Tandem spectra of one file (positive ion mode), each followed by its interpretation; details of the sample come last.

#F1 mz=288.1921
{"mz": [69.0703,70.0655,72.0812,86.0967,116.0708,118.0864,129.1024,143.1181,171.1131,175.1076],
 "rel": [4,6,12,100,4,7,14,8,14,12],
 "label": ["C5H9+","C4H8N+","C4H10N+","C5H12N+","C5H10NO2+ loss of C8H16N2O2","C5H12NO2+ loss of C8H14N2O2","C6H13N2O+ loss of C7H13NO3","C7H15N2O+ loss of C6H11NO3","C8H15N2O2+ loss of C5H11NO2","C7H15N2O3+ loss of C6H11NO"]}
Annotation: [M+H]+ of C13H25N3O4; a weak lead is Ile-Gly-Val, CCC(C)C(N)C(=O)NCC(=O)NC(C(=O)O)C(C)C or something close to it. Confidence 0.57. Observed at 0.7 min.
Structure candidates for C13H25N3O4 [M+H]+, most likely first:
  Ile-Gly-Val, CCC(C)C(N)C(=O)NCC(=O)NC(C(=O)O)C(C)C, p=0.57
  Leu-Gly-Val, CC(C)CC(N)C(=O)NCC(=O)NC(C(=O)O)C(C)C, p=0.06
  other, p=0.37

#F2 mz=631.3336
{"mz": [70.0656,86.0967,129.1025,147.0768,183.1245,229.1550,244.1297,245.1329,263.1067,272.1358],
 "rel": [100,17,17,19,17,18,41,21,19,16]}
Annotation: Fragments with one fitting formula: 147.0768 C5H11N2O3+, 129.1025 C6H13N2O+, 86.0967 C5H12N+, 70.0656 C4H8N+. Observed at 0.7 min.

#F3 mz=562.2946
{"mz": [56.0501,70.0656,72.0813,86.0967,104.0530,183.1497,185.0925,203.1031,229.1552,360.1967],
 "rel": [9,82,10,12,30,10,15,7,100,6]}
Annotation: Fragments with one fitting formula: 86.0967 C5H12N+, 72.0813 C4H10N+, 70.0656 C4H8N+. Observed at 0.7 min.

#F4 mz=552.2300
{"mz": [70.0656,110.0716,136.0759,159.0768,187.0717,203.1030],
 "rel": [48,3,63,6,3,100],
 "label": ["C4H8N+","","C8H10NO+","C6H11N2O3+","","C8H15N2O4+"]}
Annotation: [M+H]+ of C24H33N5O10; a weak lead is CC(NC(=O)C(N)CC(=O)O)C(=O)NC(Cc1ccc(O)cc1)C(=O)N1CCCC1C(=O)NC(CO)C(=O)O or something close to it. Confidence 0.52. Observed at 1.4 min.
Structure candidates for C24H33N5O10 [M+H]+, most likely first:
  CC(NC(=O)C(N)CC(=O)O)C(=O)NC(Cc1ccc(O)cc1)C(=O)N1CCCC1C(=O)NC(CO)C(=O)O, p=0.24
  NCC(=O)NC(CCC(=O)O)C(=O)NC(Cc1ccc(O)cc1)C(=O)N1CCCC1C(=O)NC(CO)C(=O)O (in silico), p=0.03
  other, p=0.73

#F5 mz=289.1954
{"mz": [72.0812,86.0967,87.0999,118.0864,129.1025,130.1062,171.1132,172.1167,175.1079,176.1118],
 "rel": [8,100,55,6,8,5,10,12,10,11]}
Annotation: Ion formula probably C13H26N3O4+. The selected precursor is its M+1 isotope peak. Confidence 0.71. Observed at 1.9 min.

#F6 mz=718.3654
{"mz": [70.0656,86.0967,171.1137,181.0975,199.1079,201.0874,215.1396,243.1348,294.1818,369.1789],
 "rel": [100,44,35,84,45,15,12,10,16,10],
 "label": ["C4H8N+","C5H12N+","C8H15N2O2+","C9H13N2O2+","C9H15N2O3+","C8H13N2O4+","C10H19N2O3+","","C15H24N3O3+","C18H27NO7+•"]}
Annotation: Likely formula C30H51N7O13 ([M+H]+, ion C30H52N7O13+). Confidence 0.75. Observed at 3.5 min.

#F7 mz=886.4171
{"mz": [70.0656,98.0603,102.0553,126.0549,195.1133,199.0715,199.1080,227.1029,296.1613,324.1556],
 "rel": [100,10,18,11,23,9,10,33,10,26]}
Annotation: Fragments with one fitting formula: 126.0549 C6H8NO2+, 102.0553 C4H8NO2+, 98.0603 C5H8NO+, 70.0656 C4H8N+. Observed at 3.7 min.

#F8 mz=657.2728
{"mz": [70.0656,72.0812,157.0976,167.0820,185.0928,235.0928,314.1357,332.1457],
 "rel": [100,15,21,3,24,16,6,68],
 "label": ["C4H8N+","C4H10N+","C7H13N2O2+","","C8H13N2O3+","C8H15N2O6+","C13H20N3O6+","C13H22N3O7+"]}
Annotation: Ion formula probably C27H41N6O13+. Confidence 0.52. Observed at 3.7 min.

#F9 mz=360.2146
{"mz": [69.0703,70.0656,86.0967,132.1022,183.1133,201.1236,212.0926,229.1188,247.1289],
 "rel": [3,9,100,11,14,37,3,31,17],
 "label": ["","C4H8N+","C5H12N+","C6H14NO2+","C9H15N2O2+ loss of C7H15NO4","C9H17N2O3+ loss of C7H13NO3","","C10H17N2O4+ loss of C6H13NO2","C10H19N2O5+ loss of C6H11NO"]}
Annotation: [M+H]+ of C16H29N3O6; a weak lead is Leu-Asp-Ile, CCC(C)C(NC(=O)C(CC(=O)O)NC(=O)C(N)CC(C)C)C(=O)O or something close to it. Confidence 0.51. Observed at 4.0 min.
Structure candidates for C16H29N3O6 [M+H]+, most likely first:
  Ile-Asp-Ile, CCC(C)C(N)C(=O)NC(CC(=O)O)C(=O)NC(C(=O)O)C(C)CC, p=0.13
  Leu-Asp-Ile, CCC(C)C(NC(=O)C(CC(=O)O)NC(=O)C(N)CC(C)C)C(=O)O, p=0.08
  Ile-Asp-Leu, CCC(C)C(N)C(=O)NC(CC(=O)O)C(=O)NC(CC(C)C)C(=O)O, p=0.06
  Leu-Asp-Leu, CC(C)CC(N)C(=O)NC(CC(=O)O)C(=O)NC(CC(C)C)C(=O)O, p=0.06
  other, p=0.67

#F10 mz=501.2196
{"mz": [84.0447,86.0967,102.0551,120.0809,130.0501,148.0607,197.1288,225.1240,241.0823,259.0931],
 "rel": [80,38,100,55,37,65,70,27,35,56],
 "label": ["C4H6NO+","C5H12N+","C4H8NO2+","C8H10N+","C5H8NO3+","C5H10NO4+","C10H17N2O2+","C11H17N2O3+","C10H13N2O5+","C10H15N2O6+"]}
Annotation: Likely formula C21H32N4O10 ([M+H]+, ion C21H33N4O10+). Confidence 0.88. Observed at 4.0 min.
Structure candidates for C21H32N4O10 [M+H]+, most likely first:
  CC(C)CC(NC(=O)C1CCC(=O)N1)C(=O)NC(CCC(=O)O)C(=O)NC(CCC(=O)O)C(=O)O (in silico), p=0.13
  CCC(C)C(NC(=O)C1CCC(=O)N1)C(=O)NC(CCC(=O)O)C(=O)NC(CCC(=O)O)C(=O)O (in silico), p=0.05
  other, p=0.82

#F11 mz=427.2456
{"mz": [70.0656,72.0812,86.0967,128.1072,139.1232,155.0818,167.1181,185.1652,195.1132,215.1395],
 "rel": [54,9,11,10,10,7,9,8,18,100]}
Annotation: Formula candidates: C22H31N6O3+ (94% of fragment height). Fragments with one fitting formula: 167.1181 C9H15N2O+, 155.0818 C7H11N2O2+, 139.1232 C8H15N2+, 128.1072 C7H14NO+, 86.0967 C5H12N+, 72.0812 C4H10N+, 70.0656 C4H8N+. Observed at 4.0 min.

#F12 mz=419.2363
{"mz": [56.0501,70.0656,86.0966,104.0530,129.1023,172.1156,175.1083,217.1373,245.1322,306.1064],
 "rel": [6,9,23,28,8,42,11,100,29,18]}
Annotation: Formula candidates: C23H35N2O3S+ (87% of fragment height). Fragments with one fitting formula: 129.1023 C6H13N2O+, 86.0966 C5H12N+, 70.0656 C4H8N+. Observed at 4.1 min.

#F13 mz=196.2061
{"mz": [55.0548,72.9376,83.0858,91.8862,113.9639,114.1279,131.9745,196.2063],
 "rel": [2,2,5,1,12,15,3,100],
 "label": ["C4H7+ loss of C9H19N","","C6H11+ loss of C7H15N","","","C7H16N+ loss of C6H10","","C13H26N+ precursor"]}
Annotation: [M+H]+ of C13H25N, probably N,N-Dicyclohexylmethylamine, CN(C1CCCCC1)C1CCCCC1. Confidence 0.79. Observed at 4.2 min.
Structure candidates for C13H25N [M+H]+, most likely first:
  N,N-Dicyclohexylmethylamine, CN(C1CCCCC1)C1CCCCC1, p=0.79
  N-hept-6-enylcyclohexanamine, C=CCCCCCNC1CCCCC1, p=0.10
  other, p=0.11

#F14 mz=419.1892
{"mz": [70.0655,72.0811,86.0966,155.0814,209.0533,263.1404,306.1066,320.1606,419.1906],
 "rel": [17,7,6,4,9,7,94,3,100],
 "label": ["C4H8N+","C4H10N+","C5H12N+","C7H11N2O2+","C7H10N2NaO4+","","C12H17N3NaO5+ loss of C6H11NO","","C18H28N4NaO6+ precursor"]}
Annotation: Likely formula C18H28N4O6 ([M+Na]+, ion C18H28N4NaO6+). This scan alone may not settle the call. Confidence 0.77. Observed at 4.3 min.

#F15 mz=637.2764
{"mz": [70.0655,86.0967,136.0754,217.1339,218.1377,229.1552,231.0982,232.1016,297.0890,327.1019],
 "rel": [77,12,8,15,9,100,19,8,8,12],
 "label": ["C4H8N+","C5H12N+","C8H10NO+","C13H17N2O+","","C11H21N2O3+","C9H15N2O5+","","",""]}
Annotation: Ion formula probably C26H45N4O12S+. Confidence 0.63. Observed at 4.4 min.

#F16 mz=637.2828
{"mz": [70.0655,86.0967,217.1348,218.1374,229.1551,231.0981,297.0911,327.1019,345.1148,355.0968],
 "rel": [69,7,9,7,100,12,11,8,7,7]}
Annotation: Fragments with one fitting formula: 86.0967 C5H12N+, 70.0655 C4H8N+. Observed at 4.4 min.

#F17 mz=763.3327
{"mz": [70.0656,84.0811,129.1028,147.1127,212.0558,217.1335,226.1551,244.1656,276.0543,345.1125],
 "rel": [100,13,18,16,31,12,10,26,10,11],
 "label": ["C4H8N+","C5H10N+","C6H13N2O+","C6H15N2O2+","C9H10NO5+","C13H17N2O+","C11H20N3O2+","C11H22N3O3+","C10H14NO6S+",""]}
Annotation: Likely formula C35H50N6O11S ([M+H]+, ion C35H51N6O11S+). Confidence 0.85. Observed at 4.4 min.

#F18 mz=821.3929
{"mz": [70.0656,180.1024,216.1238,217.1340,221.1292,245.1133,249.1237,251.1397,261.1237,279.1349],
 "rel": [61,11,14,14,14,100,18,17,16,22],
 "label": ["C4H8N+","C10H14NO2+","","C13H17N2O+","C12H17N2O2+","C10H17N2O5+","C13H17N2O3+","C13H19N2O3+","C14H17N2O3+",""]}
Annotation: Ion formula probably C38H57N6O14+. Confidence 0.72. Observed at 4.5 min.

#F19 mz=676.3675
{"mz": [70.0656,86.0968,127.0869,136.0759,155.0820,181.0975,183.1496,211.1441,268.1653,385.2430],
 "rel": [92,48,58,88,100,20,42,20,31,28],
 "label": ["C4H8N+","C5H12N+","C6H11N2O+","C8H10NO+","C7H11N2O2+","C9H13N2O2+","C10H19N2O+","C11H19N2O2+","C13H22N3O3+","C17H37O9+"]}
Annotation: Likely formula C32H49N7O9 ([M+H]+, ion C32H50N7O9+). Confidence 0.90. Observed at 4.5 min.

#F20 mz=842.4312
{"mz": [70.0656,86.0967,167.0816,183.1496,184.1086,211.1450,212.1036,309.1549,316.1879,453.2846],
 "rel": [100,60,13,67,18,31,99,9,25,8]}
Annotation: Fragments with one fitting formula: 167.0816 C8H11N2O2+, 86.0967 C5H12N+, 70.0656 C4H8N+. Observed at 4.6 min.

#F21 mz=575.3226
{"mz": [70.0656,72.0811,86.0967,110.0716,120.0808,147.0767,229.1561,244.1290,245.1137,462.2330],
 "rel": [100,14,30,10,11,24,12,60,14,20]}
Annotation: Fragments with one fitting formula: 147.0767 C5H11N2O3+, 120.0808 C8H10N+, 110.0716 C5H8N3+, 86.0967 C5H12N+, 72.0811 C4H10N+, 70.0656 C4H8N+. Observed at 4.8 min.

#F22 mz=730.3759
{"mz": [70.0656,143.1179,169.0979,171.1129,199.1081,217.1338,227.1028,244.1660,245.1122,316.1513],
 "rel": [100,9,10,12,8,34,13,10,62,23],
 "label": ["C4H8N+","C7H15N2O+","C8H13N2O2+","C8H15N2O2+","C9H15N2O3+","C13H17N2O+","C10H15N2O4+","C11H22N3O3+","C8H15N5O4+•",""]}
Annotation: Ion formula probably C35H52N7O10+. This scan alone may not settle the call. Confidence 0.65. Observed at 4.8 min.

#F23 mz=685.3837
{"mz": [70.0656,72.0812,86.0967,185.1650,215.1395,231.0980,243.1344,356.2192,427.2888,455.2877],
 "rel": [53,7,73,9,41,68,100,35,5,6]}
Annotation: Fragments with one fitting formula: 86.0967 C5H12N+, 72.0812 C4H10N+, 70.0656 C4H8N+. Observed at 4.8 min.

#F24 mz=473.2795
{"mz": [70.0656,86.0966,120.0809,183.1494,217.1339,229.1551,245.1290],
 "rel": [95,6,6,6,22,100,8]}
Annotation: Fragments with one fitting formula: 120.0809 C8H10N+, 86.0966 C5H12N+, 70.0656 C4H8N+. Observed at 5.2 min.

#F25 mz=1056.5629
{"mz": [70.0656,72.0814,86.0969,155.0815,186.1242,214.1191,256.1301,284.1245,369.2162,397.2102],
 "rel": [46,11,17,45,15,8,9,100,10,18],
 "label": ["C4H8N+","C4H10N+","C5H12N+","C7H11N2O2+","C8H16N3O2+","C9H16N3O3+","","C12H18N3O5+","","C19H25N8O2+"]}
Annotation: Ion formula probably C46H78N11O17+. Confidence 0.60. Observed at 5.7 min.

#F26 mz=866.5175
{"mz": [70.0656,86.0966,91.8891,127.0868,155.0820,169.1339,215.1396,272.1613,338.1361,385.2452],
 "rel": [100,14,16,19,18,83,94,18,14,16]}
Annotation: Fragments with one fitting formula: 169.1339 C9H17N2O+, 155.0820 C7H11N2O2+, 127.0868 C6H11N2O+, 86.0966 C5H12N+, 70.0656 C4H8N+. Observed at 6.1 min.

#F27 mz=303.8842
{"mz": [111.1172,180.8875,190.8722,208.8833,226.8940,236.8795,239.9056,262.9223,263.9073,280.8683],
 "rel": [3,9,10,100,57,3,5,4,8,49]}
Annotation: Reads as inorganic or metal-containing ion. Confidence 0.80. Observed at 15.0 min.

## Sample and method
Species: Sutterella wadsworthensis
Instrument: Q Exactive
Run details: extract: methanol-water (1:1); method: C18 reverse phase, positive mode, Q Exactive; setting: anaerobic culture; medium: diluted BHI (5x) with added chemical compounds; time: 48 h
Title: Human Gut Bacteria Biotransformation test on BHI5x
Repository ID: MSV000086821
